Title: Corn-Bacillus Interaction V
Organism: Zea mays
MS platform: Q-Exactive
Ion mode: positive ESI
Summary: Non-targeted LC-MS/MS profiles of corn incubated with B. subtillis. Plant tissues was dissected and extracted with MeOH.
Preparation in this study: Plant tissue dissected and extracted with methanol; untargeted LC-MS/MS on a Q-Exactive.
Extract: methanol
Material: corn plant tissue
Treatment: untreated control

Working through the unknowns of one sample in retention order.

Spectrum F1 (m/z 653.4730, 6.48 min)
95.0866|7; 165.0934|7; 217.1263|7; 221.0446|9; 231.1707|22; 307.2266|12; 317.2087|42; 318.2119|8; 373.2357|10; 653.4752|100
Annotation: Best ion formula, uncertain: C39H66NaO6+.

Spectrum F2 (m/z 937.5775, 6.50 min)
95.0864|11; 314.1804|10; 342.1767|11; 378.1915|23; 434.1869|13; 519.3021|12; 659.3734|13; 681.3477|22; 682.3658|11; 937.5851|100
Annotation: A weak lead: PI 40:4, C49H87O13P, [M+Na]+. This scan alone may not settle the call. (p = 0.69)

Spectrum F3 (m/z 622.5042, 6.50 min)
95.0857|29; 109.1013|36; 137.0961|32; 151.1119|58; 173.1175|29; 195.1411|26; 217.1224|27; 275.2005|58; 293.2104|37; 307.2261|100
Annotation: Fragments: 307.2261 C19H31O3+, 293.2104 C18H29O3+, 275.2005 C18H27O2+, 151.1119 C10H15O+, 137.0961 C9H13O+, 109.1013 C8H13+. Best ion formula, uncertain: C37H68NO6+. (p = 0.79)
